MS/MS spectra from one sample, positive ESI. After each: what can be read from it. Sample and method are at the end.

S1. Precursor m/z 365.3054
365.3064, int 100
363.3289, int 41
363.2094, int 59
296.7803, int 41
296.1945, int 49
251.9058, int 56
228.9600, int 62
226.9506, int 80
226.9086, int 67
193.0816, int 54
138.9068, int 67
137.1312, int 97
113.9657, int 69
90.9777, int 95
Tentative composition C23H41O3+. RT 452 s.

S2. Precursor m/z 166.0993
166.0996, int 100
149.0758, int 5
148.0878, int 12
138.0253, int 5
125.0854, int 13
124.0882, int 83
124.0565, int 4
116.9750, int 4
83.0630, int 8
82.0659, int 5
Formula candidates: C6H17NO2P+ (47% of fragment height). Mass differences fit H2O to 148.0878, C2H2O to 124.0882. Small ions: 82.0659 C5H8N+. RT 467 s.

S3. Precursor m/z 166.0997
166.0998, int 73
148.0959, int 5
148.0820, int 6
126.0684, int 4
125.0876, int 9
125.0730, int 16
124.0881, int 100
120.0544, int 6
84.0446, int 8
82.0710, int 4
Mass differences fit C2H2O to 124.0881. RT 469 s.

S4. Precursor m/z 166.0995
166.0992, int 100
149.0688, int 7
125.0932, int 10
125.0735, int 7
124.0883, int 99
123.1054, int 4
Formula candidates: C6H17NO2P+ (46% of fragment height). Mass differences fit C2H2O to 124.0883. RT 470 s.

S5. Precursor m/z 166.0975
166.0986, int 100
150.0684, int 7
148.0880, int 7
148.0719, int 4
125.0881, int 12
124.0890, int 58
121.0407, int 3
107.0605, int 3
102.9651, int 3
Tentative composition C8H12N3O+. This scan alone may not settle the call. RT 473 s.

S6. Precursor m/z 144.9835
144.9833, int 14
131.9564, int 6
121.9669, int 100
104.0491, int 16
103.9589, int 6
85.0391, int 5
Tentative composition C5H2N2NaS+. This scan alone may not settle the call. Some main peaks are unassigned, so the spectrum may be mixed. RT 474 s.

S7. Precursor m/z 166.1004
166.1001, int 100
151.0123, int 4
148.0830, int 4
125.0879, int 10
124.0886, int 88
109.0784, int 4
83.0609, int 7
Mass differences fit C2H2O to 124.0886. RT 474 s.

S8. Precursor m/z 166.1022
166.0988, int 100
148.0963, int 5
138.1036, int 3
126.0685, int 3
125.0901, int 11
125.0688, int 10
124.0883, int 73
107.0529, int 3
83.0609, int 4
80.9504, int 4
Not annotated. RT 476 s.

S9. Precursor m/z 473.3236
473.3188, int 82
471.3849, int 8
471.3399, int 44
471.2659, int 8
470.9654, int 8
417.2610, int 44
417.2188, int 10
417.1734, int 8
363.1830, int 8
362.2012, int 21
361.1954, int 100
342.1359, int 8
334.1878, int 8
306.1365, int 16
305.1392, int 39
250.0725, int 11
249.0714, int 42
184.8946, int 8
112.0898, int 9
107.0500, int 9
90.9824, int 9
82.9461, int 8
Mass differences fit C4H8 to 417.2610. Small ions: 107.0500 C7H7O+. RT 492 s.

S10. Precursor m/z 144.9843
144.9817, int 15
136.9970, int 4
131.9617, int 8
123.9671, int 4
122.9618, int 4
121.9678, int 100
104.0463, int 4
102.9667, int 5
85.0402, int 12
Tentative composition C5H2N2NaS+. This scan alone may not settle the call. Some main peaks are unassigned, so the spectrum may be mixed. RT 492 s.

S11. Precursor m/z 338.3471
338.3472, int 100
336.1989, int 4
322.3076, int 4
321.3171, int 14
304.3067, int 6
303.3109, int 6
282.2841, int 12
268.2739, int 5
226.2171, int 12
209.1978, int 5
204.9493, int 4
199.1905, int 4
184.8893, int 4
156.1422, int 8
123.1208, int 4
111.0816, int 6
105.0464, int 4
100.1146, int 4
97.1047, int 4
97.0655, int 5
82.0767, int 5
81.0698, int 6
Mass differences fit H2O + NH3 to 303.3109, C4H8 to 282.2841. Small ions: 111.0816 C7H11O+, 97.0655 C6H9O+, 81.0698 C6H9+. RT 495 s.

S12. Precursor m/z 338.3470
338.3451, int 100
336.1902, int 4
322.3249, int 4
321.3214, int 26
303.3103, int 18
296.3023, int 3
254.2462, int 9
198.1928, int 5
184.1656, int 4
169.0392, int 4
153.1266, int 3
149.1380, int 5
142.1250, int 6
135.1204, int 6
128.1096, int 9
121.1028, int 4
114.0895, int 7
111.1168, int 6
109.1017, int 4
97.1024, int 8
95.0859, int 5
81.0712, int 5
Mass differences fit NH3 to 321.3214, H2O + NH3 to 303.3103. Small ions: 111.1168 C8H15+, 109.1017 C8H13+, 97.1024 C7H13+, 95.0859 C7H11+, 81.0712 C6H9+. RT 496 s.

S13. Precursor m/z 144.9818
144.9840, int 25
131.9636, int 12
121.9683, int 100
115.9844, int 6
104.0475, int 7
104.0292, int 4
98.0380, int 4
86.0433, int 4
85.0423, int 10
Tentative composition C2H7ClO3P+. This scan alone may not settle the call. Some main peaks are unassigned, so the spectrum may be mixed. RT 497 s.

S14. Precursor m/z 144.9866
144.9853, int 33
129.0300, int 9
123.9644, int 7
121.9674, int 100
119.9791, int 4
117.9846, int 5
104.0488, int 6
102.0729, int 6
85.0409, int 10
Likely inorganic or metal-containing ion. RT 501 s.

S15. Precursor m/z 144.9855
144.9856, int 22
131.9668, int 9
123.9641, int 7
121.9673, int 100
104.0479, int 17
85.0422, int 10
Likely inorganic or metal-containing ion. RT 503 s.

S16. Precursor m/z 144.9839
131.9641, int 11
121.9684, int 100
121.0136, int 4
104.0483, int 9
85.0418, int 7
Tentative composition C5H2N2NaS+. This scan alone may not settle the call. Some main peaks are unassigned, so the spectrum may be mixed. RT 504 s.

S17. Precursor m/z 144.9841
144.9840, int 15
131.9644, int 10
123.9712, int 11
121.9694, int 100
Tentative composition C5H2N2NaS+. This scan alone may not settle the call. Some main peaks are unassigned, so the spectrum may be mixed. RT 506 s.

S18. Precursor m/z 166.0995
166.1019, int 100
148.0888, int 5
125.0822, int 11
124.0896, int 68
Formula candidates: C6H17NO2P+ (40% of fragment height). Mass differences fit C2H2O to 124.0896. RT 507 s.

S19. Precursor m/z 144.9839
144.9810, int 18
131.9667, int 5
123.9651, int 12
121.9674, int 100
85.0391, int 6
Likely inorganic or metal-containing ion. RT 508 s.

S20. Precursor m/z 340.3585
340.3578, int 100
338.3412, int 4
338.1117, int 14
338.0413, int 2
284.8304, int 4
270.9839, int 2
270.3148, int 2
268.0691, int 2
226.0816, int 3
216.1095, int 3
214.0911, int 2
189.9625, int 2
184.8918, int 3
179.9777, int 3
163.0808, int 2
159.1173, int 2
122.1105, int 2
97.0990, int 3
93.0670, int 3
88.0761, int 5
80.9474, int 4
Tentative composition C22H46NO+. This scan alone may not settle the call. RT 509 s.

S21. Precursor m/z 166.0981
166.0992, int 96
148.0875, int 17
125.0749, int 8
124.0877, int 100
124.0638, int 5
Formula candidates: C8H12N3O+ (68% of fragment height). The first would be C8H11N3O as [M+H]+. Under C8H12N3O+: main product ions: 148.0875 C8H10N3+, 124.0877 C6H10N3+. Mass differences fit H2O to 148.0875, C2H2O to 124.0877. RT 509 s.

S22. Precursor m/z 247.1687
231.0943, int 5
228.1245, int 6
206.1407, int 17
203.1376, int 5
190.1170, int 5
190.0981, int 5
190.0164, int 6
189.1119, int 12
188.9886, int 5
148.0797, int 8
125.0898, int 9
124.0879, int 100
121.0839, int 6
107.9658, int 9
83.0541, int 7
Composition C12H19N6+; not identified further. This scan alone may not settle the call. RT 510 s.
Peaks:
- 124.0879: C6H10N3+ (loss of C6H9N3)
- 206.1407: C10H16N5+ (loss of C2H3N)

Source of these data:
Species: Homo sapiens
MS platform: impact
Preparation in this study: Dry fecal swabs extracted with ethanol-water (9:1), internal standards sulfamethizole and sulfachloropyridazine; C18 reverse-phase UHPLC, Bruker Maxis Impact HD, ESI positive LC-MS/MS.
Extract: ethanol-water (9:1)
Material: feces
Method: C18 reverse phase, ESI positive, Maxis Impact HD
Clinical group: healthy
Time: day 2
Dataset: Malawi Legume Study
Tags: Stool, metabolomics
MassIVE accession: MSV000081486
